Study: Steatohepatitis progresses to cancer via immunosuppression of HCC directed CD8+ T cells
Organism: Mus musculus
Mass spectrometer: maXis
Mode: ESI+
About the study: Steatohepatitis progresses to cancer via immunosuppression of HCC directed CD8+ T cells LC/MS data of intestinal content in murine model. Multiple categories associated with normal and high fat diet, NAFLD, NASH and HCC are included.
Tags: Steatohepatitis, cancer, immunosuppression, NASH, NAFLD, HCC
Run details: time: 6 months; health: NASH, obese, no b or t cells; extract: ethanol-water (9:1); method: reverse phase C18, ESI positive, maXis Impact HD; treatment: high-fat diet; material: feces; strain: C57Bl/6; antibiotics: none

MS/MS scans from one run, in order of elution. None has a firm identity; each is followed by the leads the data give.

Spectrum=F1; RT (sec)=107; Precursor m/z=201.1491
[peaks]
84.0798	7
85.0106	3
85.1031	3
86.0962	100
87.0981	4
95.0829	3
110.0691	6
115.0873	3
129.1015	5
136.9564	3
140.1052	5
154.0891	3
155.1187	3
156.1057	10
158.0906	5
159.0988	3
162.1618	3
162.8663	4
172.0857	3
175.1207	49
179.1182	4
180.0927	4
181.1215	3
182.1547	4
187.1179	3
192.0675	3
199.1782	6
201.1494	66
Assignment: No annotation.

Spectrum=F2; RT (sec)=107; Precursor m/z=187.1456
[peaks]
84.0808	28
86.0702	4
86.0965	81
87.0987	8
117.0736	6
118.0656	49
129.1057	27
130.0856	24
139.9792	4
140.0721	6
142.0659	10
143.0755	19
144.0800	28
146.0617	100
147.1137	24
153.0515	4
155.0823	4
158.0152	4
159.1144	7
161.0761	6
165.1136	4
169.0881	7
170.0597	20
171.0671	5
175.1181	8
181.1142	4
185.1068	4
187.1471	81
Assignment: Ion C9H19N2O2+, likely [M+H]+ of C9H18N2O2; structure open.

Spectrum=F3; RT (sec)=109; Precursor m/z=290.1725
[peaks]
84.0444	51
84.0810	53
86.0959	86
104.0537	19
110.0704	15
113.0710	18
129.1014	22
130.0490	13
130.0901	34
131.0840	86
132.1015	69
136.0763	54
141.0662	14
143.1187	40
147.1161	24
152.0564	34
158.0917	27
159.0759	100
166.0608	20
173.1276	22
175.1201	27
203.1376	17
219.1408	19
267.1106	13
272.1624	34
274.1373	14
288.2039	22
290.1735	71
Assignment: Ion C12H24N3O5+, likely [M+H]+ of C12H23N3O5; structure open. Confidence 0.79.
Possible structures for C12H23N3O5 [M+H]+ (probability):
  14% Thr-Gly-Ile, CCC(C)C(NC(=O)CNC(=O)C(N)C(C)O)C(=O)O
  9% Ala-Ser-Ile, CCC(C)C(NC(=O)C(CO)NC(=O)C(C)N)C(=O)O
  6% Ser-Ala-Ile, CCC(C)C(NC(=O)C(C)NC(=O)C(N)CO)C(=O)O
  5% Gly-Thr-Ile, CCC(C)C(NC(=O)C(NC(=O)CN)C(C)O)C(=O)O
  66% not listed
Assigned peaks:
  m/z 84.0444 C4H6NO+
  m/z 84.0810 C5H10N+
  m/z 86.0959 C5H12N+
  m/z 110.0704 C5H8N3+ loss of C7H16O5
  m/z 113.0710 C5H9N2O+ loss of C7H15NO4
  m/z 129.1014 C6H13N2O+ loss of C6H11NO4
  m/z 130.0490 C5H8NO3+ loss of C7H16N2O2
  m/z 132.1015 C6H14NO2+ loss of C6H10N2O3
  m/z 136.0763 C8H10NO+ loss of C4H14N2O4
  m/z 141.0662 C6H9N2O2+ loss of C6H15NO3
  m/z 143.1187 C7H15N2O+ loss of C5H9NO4
  m/z 147.1161 C11H15+ loss of CH9N3O5
  m/z 152.0564 C4H10NO5+ loss of C8H14N2
  m/z 158.0917 C6H12N3O2+ loss of C6H12O3
  m/z 159.0759 C6H11N2O3+ loss of C6H13NO2
  m/z 272.1624 C12H22N3O4+ loss of H2O
  m/z 290.1735 C12H24N3O5+ precursor
